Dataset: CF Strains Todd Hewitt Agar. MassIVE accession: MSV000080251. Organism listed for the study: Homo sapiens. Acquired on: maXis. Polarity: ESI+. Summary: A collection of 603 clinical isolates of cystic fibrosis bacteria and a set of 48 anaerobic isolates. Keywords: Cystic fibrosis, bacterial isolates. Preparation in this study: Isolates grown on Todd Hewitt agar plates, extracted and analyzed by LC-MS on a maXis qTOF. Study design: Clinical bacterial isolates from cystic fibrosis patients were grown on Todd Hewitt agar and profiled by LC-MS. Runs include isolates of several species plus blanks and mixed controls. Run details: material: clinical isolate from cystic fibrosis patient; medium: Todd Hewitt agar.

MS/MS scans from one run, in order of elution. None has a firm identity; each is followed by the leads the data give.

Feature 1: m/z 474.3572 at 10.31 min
158.0974   79
160.1128   426 C11H14N+
171.0162   84
185.1044   125
199.1831   70
203.1076   91 C13H15O2+
204.1061   87
207.1262   87
222.1150   71
226.2192   79
229.0114   77
242.1578   74
246.0682   88
250.1054   129 C13H16NO4+
257.1449   96
262.8665   96
269.9952   82
271.2215   102
285.8144   90
285.9791   71
288.2304   187 C19H30NO+
290.2306   79 C15H32NO4+
312.9776   84
316.2250   297 C20H30NO2+
316.2710   76
344.2209   105 C21H30NO3+
362.0551   71
362.2311   999 C21H32NO4+
363.2335   142
364.2394   105
376.2784   85
412.3246   87
414.2118   90
414.4141   96
439.3965   88
471.3357   260
Assignment: Tentative composition C29H48NO4+. Confidence 0.83.

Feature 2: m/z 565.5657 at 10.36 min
98.9215   143
165.0892   109 C10H13O2+
184.9124   97
209.1035   113
219.0590   97
242.0031   102
253.1439   121
281.2958   179 C18H37N2+
282.2796   713 C18H36NO+
283.2833   237
284.2853   251
287.7399   125
296.3584   102
299.3044   496 C18H39N2O+
300.3012   97
301.3051   175
309.3250   310 C20H41N2+
310.3098   999 C20H40NO+
310.3594   169
311.3106   145
311.3443   173
313.3082   141 C20H41O2+
314.9677   119
327.3385   175 C20H43N2O+
329.3424   100 C21H45O2+
335.2127   103
342.7743   219
363.1708   107
374.1796   103
401.1192   121
419.2327   102
466.3154   103
495.4541   97
552.3458   103
562.4005   107
563.3643   131
Assignment: Tentative composition C36H73N2O2+. Confidence 0.58.
Ranked candidates for C36H72N2O2 [M+H]+: N-[2-(hexadecanoylamino)ethyl]octadecanamide, CCCCCCCCCCCCCCCCCC(=O)NCCNC(=O)CCCCCCCCCCCCCCC: 0.38 | N-[4-(hexadecanoylamino)butyl]hexadecanamide, CCCCCCCCCCCCCCCC(=O)NCCCCNC(=O)CCCCCCCCCCCCCCC: 0.04 | something else: 0.58

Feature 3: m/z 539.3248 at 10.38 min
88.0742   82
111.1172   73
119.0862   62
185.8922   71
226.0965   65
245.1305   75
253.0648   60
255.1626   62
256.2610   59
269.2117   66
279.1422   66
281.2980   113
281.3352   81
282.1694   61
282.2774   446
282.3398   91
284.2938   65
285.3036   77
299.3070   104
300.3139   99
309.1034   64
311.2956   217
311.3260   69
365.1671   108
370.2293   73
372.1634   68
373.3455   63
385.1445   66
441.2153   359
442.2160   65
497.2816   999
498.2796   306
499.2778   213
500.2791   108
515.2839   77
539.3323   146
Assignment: Ion formula C31H49NaO4P+; adduct and structure open. Another ion of the same compound would help confirm this.

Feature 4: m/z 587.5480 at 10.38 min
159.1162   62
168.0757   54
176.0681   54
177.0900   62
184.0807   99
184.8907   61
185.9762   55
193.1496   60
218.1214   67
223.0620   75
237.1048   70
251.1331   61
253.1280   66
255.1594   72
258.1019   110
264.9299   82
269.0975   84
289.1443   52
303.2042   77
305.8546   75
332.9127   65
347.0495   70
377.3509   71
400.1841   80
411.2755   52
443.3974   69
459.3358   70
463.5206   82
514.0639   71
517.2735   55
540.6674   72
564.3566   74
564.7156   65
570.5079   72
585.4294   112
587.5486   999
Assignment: Tentative composition C36H72N2NaO2+. Another ion of the same compound would help confirm this.

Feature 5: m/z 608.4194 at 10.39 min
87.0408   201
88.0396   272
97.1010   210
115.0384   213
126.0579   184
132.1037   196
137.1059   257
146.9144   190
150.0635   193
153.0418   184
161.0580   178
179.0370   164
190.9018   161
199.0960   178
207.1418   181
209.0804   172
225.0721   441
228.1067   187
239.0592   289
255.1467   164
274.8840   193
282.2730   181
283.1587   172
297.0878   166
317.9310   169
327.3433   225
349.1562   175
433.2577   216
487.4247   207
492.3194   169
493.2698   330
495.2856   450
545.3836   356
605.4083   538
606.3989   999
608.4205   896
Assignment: By mass alone: 115.0384 C5H7O3+, 97.1010 C7H13+, 88.0396 C3H6NO2+. No confident formula. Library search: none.

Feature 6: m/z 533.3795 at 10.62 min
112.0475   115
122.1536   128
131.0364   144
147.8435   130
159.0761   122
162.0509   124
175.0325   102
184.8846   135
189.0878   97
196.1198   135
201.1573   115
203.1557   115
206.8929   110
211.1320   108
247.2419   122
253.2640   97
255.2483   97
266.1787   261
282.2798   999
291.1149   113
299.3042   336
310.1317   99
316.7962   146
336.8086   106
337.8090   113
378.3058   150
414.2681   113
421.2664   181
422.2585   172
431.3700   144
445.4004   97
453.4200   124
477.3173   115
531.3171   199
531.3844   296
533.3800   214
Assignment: Neutral losses: C4H8 to 477.3173, SO3 to 453.4200. No confident formula. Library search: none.

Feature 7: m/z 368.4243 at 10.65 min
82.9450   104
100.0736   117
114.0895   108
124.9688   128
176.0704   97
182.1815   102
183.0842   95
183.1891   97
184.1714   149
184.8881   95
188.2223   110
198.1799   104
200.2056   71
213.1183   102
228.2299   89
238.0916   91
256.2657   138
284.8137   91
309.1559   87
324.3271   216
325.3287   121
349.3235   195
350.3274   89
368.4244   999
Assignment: Tentative composition C25H54N+. This scan alone may not settle the call. Some main peaks are unassigned, so the spectrum may be mixed.

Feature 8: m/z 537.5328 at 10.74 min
107.9691   56
147.0008   57
151.9074   62
162.9680   64
168.1191   52
175.0374   46
185.1012   97
186.8824   54
204.0089   69
218.0358   54
218.9143   65
231.0913   60
240.8411   53
256.2640   97 C16H34NO+
257.2685   61
281.2934   279 C18H37N2+
282.2780   999 C18H36NO+
283.1681   67
283.2801   224
283.3321   68
284.2919   65 C18H38NO+
294.8880   48
299.3010   173
310.3090   62 C20H40NO+
311.2932   63 C20H39O2+
312.2984   103
358.8951   48
402.2976   50
424.2682   51
426.7943   88
491.2891   53
492.2412   55
497.2776   64
499.2902   49
533.4289   49
535.3942   130
Assignment: Ion C34H69N2O2+, likely [M+H]+ of C34H68N2O2; structure open. This scan alone may not settle the call. Confidence 0.74.
Ranked candidates for C34H68N2O2 [M+H]+: N-[2-(hexadecanoylamino)ethyl]hexadecanamide, CCCCCCCCCCCCCCCC(=O)NCCNC(=O)CCCCCCCCCCCCCCC: 0.22 | 2-hexyl-N-[2-(2-hexyldecanoylamino)ethyl]decanamide, CCCCCCCCC(CCCCCC)C(=O)NCCNC(=O)C(CCCCCC)CCCCCCCC: 0.03 | something else: 0.75

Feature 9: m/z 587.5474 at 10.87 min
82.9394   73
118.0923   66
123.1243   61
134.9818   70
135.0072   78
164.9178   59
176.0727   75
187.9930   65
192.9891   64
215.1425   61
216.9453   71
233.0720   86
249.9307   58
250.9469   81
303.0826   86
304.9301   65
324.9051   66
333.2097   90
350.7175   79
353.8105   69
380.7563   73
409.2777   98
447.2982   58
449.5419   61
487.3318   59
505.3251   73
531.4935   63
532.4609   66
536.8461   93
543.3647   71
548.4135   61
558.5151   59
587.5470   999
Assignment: Tentative composition C36H72N2NaO2+. Another ion of the same compound would help confirm this.

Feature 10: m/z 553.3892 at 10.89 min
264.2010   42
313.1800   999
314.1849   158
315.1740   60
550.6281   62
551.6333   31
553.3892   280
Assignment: Tentative composition C30H58NaO5S+. Confidence 0.71.
Ranked candidates for C30H58O5S [M+Na]+: Didodecyl 3,3'-sulphinylbispropionate, CCCCCCCCCCCCOC(=O)CC[S+]([O-])CCC(=O)OCCCCCCCCCCCC: 0.37 | something else: 0.63

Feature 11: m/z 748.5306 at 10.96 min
132.1036   62
179.1062   86 C11H15O2+
216.9256   73
218.1655   62
226.9553   86
228.0885   202
228.1157   66
298.1853   64 C12H28NO7+
340.2367   69
363.1944   62
415.9126   70
424.2651   68
442.2904   69 C25H41NNaO4+
443.2760   68 C25H40NaO5+
447.2400   73
459.6768   68
464.2643   70 C23H39NNaO7+
475.0054   69
516.9119   88
553.3882   214
554.5157   62 C34H68NO4+
555.4084   81
576.3780   81
577.4231   76 C38H57O4+
601.3888   60
615.0127   64
636.4092   111 C33H59NNaO9+
665.8384   64
666.5340   140
667.5244   99
688.5104   256 C39H71NNaO7+ (loss of C2H4O2)
689.5058   214
690.5129   82
737.2715   63
745.5516   83
748.5289   999 C41H75NNaO9+ (precursor)
Assignment: Tentative composition C41H75NNaO9+. Another ion of the same compound would help confirm this. Confidence 0.65.

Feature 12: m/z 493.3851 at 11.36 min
76.1069   55
88.0450   56
89.0608   51
90.9754   50
121.1032   49
149.9754   55
168.8958   70
175.0331   77
176.0699   46
184.8900   60
223.1306   129
231.1426   69
242.8505   61
269.1343   322 C12H22NaO5+
269.1882   67
270.1316   58
271.8628   45
273.1327   41
319.7939   40
330.8946   49
349.1776   50
360.7087   45
364.9952   43
376.2040   48
381.0546   41
381.2611   683 C20H38NaO5+
382.2635   225
383.2802   55
383.3281   44
403.3229   41
419.2344   52
423.7851   47
428.2574   41
428.8047   43
491.4608   42
493.3848   999 C28H54NaO5+ (precursor)
Assignment: Ion C28H54NaO5+, likely [M+Na]+ of C28H54O5; structure open. This scan alone may not settle the call. Confidence 0.77.
Ranked candidates for C28H54O5 [M+Na]+: 2-ethylhexyl 6-[6-(2-ethylhexoxy)-6-oxohexoxy]hexanoate, CCCCC(CC)COC(=O)CCCCCOCCCCCC(=O)OCC(CC)CCCC: 0.17 | something else: 0.83

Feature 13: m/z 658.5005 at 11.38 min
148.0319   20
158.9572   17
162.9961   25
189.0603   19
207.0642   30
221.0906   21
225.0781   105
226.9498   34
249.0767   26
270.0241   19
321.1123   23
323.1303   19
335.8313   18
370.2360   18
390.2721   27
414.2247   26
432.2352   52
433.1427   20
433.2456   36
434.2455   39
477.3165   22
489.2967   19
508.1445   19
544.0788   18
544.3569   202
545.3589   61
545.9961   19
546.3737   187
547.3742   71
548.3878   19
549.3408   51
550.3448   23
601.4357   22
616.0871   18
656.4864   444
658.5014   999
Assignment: Candidate ion formulas, none certain: C40H68NO6+ (67% of fragment height). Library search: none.

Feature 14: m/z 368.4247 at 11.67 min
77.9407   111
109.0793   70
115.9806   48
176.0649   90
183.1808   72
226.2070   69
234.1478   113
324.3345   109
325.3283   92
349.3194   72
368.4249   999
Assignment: Tentative composition C25H54N+.

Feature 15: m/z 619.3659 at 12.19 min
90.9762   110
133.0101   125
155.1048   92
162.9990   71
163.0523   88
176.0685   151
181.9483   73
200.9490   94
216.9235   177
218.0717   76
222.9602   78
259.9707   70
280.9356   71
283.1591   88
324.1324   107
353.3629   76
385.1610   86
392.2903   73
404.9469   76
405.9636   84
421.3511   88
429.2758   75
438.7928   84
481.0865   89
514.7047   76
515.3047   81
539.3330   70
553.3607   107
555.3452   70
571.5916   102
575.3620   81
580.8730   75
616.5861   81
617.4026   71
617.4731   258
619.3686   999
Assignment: Neutral losses: CH2O2 + H2O to 555.3452. No confident formula. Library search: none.

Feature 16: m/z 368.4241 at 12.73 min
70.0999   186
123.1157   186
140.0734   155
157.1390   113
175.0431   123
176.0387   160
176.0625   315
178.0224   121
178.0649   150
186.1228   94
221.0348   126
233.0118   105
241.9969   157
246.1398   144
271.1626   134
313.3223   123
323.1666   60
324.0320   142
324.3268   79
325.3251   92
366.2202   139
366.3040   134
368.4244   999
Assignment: Tentative composition C25H54N+. This scan alone may not settle the call. Some main peaks are unassigned, so the spectrum may be mixed.
